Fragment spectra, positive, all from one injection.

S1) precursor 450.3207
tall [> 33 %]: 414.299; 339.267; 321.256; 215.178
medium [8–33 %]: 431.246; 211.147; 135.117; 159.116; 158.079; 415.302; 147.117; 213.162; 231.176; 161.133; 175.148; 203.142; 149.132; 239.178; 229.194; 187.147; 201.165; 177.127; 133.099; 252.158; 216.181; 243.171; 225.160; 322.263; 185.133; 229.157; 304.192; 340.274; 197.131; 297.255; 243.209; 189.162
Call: Likely Glycoursodeoxycholic acid, CC(CCC(=O)NCC(=O)O)C1CCC2C3C(O)CC4CC(O)CCC4(C)C3CCC12C (C26H43NO5, [M+H]+). RT 5.4 min.
Peak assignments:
135.117 C10H15+
147.117 C11H15+
149.132 C11H17+
159.116 C12H15+
161.133 C12H17+
175.148 C13H19+
177.127 C12H17O+
187.147 C14H19+
197.131 C15H17+
203.142 C14H19O+
211.147 C16H19+
213.162 C16H21+
215.178 C16H23+
229.157 C16H21O+
229.194 C17H25+
239.178 C18H23+
243.209 C18H27+
252.158 C14H22NO3+
321.256 C24H33+
322.263 C24H34+•
339.267 C24H35O+
340.274 C24H36O+•
414.299 C26H40NO3+ loss of 2 H2O
Chance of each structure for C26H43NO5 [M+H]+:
0.81 Glycoursodeoxycholic acid, CC(CCC(=O)NCC(=O)O)C1CCC2C3C(O)CC4CC(O)CCC4(C)C3CCC12C
0.03 glycodeoxycholic acid, CC(CCC(=O)NCC(=O)O)C1CCC2C3CCC4CC(O)CCC4(C)C3CC(O)C12C
0.16 something else

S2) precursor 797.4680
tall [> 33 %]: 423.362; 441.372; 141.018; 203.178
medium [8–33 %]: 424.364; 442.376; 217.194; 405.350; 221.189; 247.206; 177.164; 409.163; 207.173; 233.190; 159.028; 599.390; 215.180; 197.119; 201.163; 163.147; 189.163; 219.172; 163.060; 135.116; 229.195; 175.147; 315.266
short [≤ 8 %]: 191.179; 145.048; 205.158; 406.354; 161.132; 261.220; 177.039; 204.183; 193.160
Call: Tentatively Soyasaponin III, CC1(C)CC(O)C2(C)CCC3(C)C(=CCC4C5(C)CCC(OC6OC(C(=O)O)C(O)C(O)C6OC6OC(CO)C(O)C(O)C6O)C(C)(CO)C5CCC43C)C2C1 or a related isomer (C42H68O14, [M+H]+). RT 5.5 min.
Peak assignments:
135.116 C10H15+
141.018 C6H5O4+
145.048 C6H9O4+
159.028 C6H7O5+
161.132 C12H17+
163.147 C12H19+
175.147 C13H19+
177.039 C6H9O6+
189.163 C14H21+
191.179 C14H23+
201.163 C15H21+
203.178 C15H23+
205.158 C14H21O+
207.173 C14H23O+
215.180 C16H23+
217.194 C16H25+
219.172 C15H23O+
221.189 C15H25O+
229.195 C17H25+
233.190 C16H25O+
261.220 C18H29O+
315.266 C22H35O+
405.350 C30H45+
409.163 C24H25O6+
423.362 C30H47O+
441.372 C30H49O2+
599.390 C36H55O7+
Chance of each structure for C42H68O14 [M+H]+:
0.69 Soyasaponin III, CC1(C)CC(O)C2(C)CCC3(C)C(=CCC4C5(C)CCC(OC6OC(C(=O)O)C(O)C(O)C6OC6OC(CO)C(O)C(O)C6O)C(C)(CO)C5CCC43C)C2C1
0.07 CC1(C)CC2C3=CCC4C5(C)CCC(OC6OC(C(=O)O)C(O)C(O)C6OC6OC(CO)C(O)C(O)C6O)C(C)(CO)C5CCC4(C)C3(C)CCC2(C)CC1O
0.24 something else

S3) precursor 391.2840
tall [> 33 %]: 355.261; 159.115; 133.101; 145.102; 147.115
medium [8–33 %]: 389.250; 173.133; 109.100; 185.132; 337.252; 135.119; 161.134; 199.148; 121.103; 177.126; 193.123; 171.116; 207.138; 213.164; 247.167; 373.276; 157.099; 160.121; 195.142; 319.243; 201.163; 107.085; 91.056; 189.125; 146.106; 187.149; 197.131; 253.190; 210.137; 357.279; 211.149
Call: Ion formula C24H39O4+; adduct and structure open. This scan alone may not settle the call. RT 5.5 min.

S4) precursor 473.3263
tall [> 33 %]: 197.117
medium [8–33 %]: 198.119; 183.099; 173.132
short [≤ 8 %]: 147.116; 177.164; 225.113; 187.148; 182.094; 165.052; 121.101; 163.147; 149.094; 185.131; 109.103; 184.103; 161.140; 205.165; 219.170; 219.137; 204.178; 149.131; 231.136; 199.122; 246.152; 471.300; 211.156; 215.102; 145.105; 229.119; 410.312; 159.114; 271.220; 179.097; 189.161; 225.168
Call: Ion C29H45O5+, likely [M+H]+ of C29H44O5; structure open. This scan alone may not settle the call. RT 5.6 min.
Peak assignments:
121.101 C9H13+
147.116 C11H15+
163.147 C12H19+
173.132 C13H17+
177.164 C13H21+
185.131 C14H17+
187.148 C14H19+
197.117 C11H17O3+

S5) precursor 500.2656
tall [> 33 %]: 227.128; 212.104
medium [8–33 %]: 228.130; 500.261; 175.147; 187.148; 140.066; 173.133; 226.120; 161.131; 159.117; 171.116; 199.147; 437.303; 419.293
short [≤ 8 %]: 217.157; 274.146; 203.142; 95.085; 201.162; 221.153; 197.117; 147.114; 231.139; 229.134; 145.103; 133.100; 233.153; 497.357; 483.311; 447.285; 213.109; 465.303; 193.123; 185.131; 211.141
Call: By mass alone: 171.116 C13H15+, 161.131 C12H17+, 95.085 C7H11+. RT 5.7 min.

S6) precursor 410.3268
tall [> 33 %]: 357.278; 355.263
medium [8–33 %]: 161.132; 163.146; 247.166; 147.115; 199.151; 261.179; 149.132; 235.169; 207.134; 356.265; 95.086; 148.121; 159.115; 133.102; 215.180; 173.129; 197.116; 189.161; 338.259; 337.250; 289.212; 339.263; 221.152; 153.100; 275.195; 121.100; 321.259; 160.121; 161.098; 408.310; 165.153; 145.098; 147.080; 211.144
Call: Ion formula C24H44NO4+; adduct and structure open. Much of the strong signal is not assigned to this ion. RT 6.0 min.

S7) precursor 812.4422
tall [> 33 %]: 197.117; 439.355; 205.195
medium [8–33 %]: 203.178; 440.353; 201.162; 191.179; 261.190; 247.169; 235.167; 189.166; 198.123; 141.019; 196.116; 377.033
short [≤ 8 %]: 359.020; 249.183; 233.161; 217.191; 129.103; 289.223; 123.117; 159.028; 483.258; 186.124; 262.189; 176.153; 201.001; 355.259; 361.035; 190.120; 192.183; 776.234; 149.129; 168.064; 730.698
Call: Ion C41H66NO15+, likely [M+NH4]+ of C41H62O15; structure open. RT 6.1 min.
Peak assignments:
123.117 C9H15+
159.028 C6H7O5+
191.179 C14H23+
196.116 C7H18NO5+
197.117 C11H17O3+
201.162 C15H21+
203.178 C15H23+
205.195 C15H25+
235.167 C15H23O2+
247.169 C16H23O2+
249.183 C16H25O2+
377.033 C13H13O13+
439.355 C30H47O2+
440.353 C29H46NO2+
483.258 C25H39O9+
Chance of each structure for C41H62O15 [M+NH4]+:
0.19 Betavulgaroside IV, CC1(C)CCC2(C(=O)O)CCC3(C)C(=CCC4C5(C)CCC(OC6OC(C(=O)O)C(O)C(OC(OCC(=O)O)C(O)C(=O)O)C6O)C(C)(C)C5CCC43C)C2C1
0.10 C=C1CCC2(C(=O)OC3OC(CO)C(O)C(O)C3O)CCC3(C)C(=CCC4C5(C)CCC(OC6OC(C(=O)O)C(O)C(O)C6O)C(C)(CO)C5CCC43C)C2C1
0.71 something else

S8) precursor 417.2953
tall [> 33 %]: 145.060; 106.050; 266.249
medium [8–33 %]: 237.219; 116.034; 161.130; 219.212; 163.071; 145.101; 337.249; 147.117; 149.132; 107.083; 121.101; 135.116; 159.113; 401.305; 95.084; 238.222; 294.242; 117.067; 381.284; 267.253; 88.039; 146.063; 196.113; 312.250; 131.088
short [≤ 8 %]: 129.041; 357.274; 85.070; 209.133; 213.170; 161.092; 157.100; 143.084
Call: Ion C21H41N2O6+, likely [M+H]+ of C21H40N2O6; structure open. RT 6.2 min.
Peak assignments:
88.039 C3H6NO2+
106.050 C3H8NO3+
116.034 C4H6NO3+
121.101 C9H13+
135.116 C10H15+
145.060 C5H9N2O3+
145.101 C11H13+
147.117 C11H15+
149.132 C11H17+
157.100 C12H13+
159.113 C7H15N2O2+
161.092 C6H13N2O3+
163.071 C5H11N2O4+
237.219 C16H29O+
294.242 C18H32NO2+
357.274 C19H37N2O4+ loss of C2H4O2
Chance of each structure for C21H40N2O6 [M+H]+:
0.13 CCCCCCCCCCCCCC(O)CC(=O)NCC(=O)NC(CO)C(=O)O (in silico)
0.07 CC(C)CCCCCCCCCCC(O)CC(=O)NCC(=O)NC(CO)C(=O)O (in silico)
0.80 something else

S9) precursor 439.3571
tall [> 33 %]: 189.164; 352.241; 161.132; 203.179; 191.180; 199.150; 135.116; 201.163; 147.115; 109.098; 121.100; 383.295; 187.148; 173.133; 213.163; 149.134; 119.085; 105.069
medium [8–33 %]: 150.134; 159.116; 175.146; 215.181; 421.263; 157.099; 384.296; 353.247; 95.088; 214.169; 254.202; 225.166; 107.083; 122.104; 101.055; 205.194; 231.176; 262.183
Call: Ion formula C30H47O2+; adduct and structure open. RT 6.2 min.

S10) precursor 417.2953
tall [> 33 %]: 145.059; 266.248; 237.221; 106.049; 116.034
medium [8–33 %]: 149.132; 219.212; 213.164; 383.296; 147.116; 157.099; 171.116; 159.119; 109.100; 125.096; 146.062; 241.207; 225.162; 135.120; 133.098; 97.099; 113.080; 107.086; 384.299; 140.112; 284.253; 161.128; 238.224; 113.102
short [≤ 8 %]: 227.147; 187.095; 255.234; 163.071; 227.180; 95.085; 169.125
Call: Ion formula probably C21H41N2O6+. This scan alone may not settle the call. RT 6.2 min.

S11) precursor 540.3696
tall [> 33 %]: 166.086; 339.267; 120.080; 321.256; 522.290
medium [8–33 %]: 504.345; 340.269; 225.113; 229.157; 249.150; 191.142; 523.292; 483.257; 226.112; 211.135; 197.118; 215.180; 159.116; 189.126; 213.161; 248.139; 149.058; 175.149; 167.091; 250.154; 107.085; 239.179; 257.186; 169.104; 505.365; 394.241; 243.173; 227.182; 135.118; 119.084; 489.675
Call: Ion formula probably C33H50NO5+. RT 6.3 min.
Peak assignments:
107.085 C8H11+
120.080 C8H10N+
149.058 C9H9O2+
159.116 C12H15+
166.086 C9H12NO2+
189.126 C13H17O+
191.142 C13H19O+
211.135 C15H17N+•
215.180 C16H23+
225.113 C15H15NO+•
229.157 C16H21O+
239.179 C18H23+
243.173 C17H23O+
248.139 C15H20O3+•
249.150 C18H19N+•
321.256 C24H33+
339.267 C24H35O+
504.345 C33H46NO3+ loss of 2 H2O
Chance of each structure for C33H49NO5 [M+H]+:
0.15 Phenylalanine conjugated chenodeoxycholic acid, CC(CCC(=O)NC(Cc1ccccc1)C(=O)O)C1CCC2C3C(O)CC4CC(O)CCC4(C)C3CCC12C
0.85 something else

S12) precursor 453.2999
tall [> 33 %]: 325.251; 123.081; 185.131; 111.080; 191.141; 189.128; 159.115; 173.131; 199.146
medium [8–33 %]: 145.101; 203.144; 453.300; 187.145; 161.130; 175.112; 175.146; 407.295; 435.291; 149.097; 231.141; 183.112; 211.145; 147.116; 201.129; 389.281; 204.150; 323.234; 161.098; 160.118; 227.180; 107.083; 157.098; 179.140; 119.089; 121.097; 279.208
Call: Ion C29H41O4+, likely [M+H]+ of C29H40O4; structure open. RT 6.3 min.
Peak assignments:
111.080 C7H11O+
123.081 C8H11O+
145.101 C11H13+
147.116 C11H15+
159.115 C12H15+
173.131 C13H17+
175.112 C12H15O+
185.131 C14H17+
191.141 C13H19O+
199.146 C15H19+
204.150 C14H20O+•
323.234 C23H31O+
325.251 C23H33O+
389.281 C28H37O+ loss of CH2O2 + H2O
407.295 C28H39O2+ loss of CH2O2
453.300 precursor

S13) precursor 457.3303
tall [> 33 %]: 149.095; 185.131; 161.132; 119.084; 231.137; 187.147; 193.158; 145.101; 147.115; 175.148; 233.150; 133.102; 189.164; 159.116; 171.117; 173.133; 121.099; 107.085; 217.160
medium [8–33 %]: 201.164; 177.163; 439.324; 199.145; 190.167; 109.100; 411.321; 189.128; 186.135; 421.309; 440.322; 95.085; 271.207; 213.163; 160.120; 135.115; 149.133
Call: Ion C29H45O4+, likely [M+H]+ of C29H44O4; structure open. RT 6.4 min.
Peak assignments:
95.085 C7H11+
107.085 C8H11+
109.100 C8H13+
119.084 C9H11+
145.101 C11H13+
149.095 C10H13O+
149.133 C11H17+
159.116 C12H15+
161.132 C12H17+
173.133 C13H17+
175.148 C13H19+
177.163 C13H21+
185.131 C14H17+
187.147 C14H19+
193.158 C13H21O+
201.164 C15H21+
213.163 C16H21+
231.137 C15H19O2+
421.309 C29H41O2+ loss of 2 H2O
Chance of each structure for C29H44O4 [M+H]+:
0.11 30-Norhederagenin, C=C1CCC2(C(=O)O)CCC3(C)C(=CCC4C5(C)CCC(O)C(C)(CO)C5CCC43C)C2C1
0.04 CC(C)=CCCC1=C2C(CC3(C)C2CC(O)C2C4(C)CCC(O)C(C)C4CCC23C)OC1=O
0.85 something else

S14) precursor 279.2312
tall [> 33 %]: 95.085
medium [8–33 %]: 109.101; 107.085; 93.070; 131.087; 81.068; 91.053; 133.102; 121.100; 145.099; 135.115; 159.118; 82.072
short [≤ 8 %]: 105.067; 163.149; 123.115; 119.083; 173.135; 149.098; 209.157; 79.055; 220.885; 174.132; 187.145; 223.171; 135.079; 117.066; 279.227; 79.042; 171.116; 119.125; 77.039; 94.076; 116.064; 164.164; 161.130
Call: Ion formula C18H31O2+; adduct and structure open. This scan alone may not settle the call. RT 6.5 min.
Peak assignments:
91.053 C7H7+
93.070 C7H9+
95.085 C7H11+
107.085 C8H11+
109.101 C8H13+
121.100 C9H13+
123.115 C9H15+
135.079 C9H11O+

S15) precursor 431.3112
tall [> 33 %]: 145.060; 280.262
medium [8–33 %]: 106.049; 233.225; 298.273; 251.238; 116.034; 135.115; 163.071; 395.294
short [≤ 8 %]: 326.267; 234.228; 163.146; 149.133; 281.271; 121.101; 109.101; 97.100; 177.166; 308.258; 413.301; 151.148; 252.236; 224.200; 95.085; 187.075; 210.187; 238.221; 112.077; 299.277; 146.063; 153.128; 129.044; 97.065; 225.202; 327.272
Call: Tentatively N-3-hydroxy-13-methyl-hexadecanoyl glycyl-serine, CC(C)CCCCCCCCCCCC(O)CC(=O)NCC(=O)NC(CO)C(=O)O or a related isomer (C22H42N2O6, [M+H]+). RT 6.5 min.
Peak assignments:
97.100 C7H13+
106.049 C3H8NO3+
109.101 C8H13+
116.034 C4H6NO3+
121.101 C9H13+
135.115 C10H15+
145.060 C5H9N2O3+
163.071 C5H11N2O4+
233.225 C17H29+
280.262 C18H34NO+
298.273 C18H36NO2+
326.267 C19H36NO3+
Chance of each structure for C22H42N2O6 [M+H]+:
0.64 N-3-hydroxy-13-methyl-hexadecanoyl glycyl-serine, CC(C)CCCCCCCCCCCC(O)CC(=O)NCC(=O)NC(CO)C(=O)O
0.04 CCCCCCCCCCCCCCC(O)CC(=O)NCC(=O)NC(CO)C(=O)O (in silico)
0.32 something else

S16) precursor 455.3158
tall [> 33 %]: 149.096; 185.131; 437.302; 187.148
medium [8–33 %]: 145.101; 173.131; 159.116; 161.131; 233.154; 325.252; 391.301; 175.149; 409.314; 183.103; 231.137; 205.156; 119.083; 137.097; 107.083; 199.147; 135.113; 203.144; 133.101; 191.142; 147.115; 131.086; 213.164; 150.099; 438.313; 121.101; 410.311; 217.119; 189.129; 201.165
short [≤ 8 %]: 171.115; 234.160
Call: Ion C29H43O4+, likely [M+H]+ of C29H42O4; structure open. RT 6.7 min.
Peak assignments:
121.101 C9H13+
133.101 C10H13+
145.101 C11H13+
147.115 C11H15+
149.096 C10H13O+
159.116 C12H15+
161.131 C12H17+
171.115 C13H15+
173.131 C13H17+
185.131 C14H17+
187.148 C14H19+
191.142 C13H19O+
199.147 C15H19+
213.164 C16H21+
231.137 C15H19O2+
233.154 C15H21O2+
325.252 C23H33O+
437.302 C29H41O3+ loss of H2O

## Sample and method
Species: Mus musculus
Acquired on: impact
Run details: method: C18 RP-UHPLC, Bruker Maxis Impact, positive ESI; health: healthy; extract: methanol-water (1:1); material: caecum tissue
Data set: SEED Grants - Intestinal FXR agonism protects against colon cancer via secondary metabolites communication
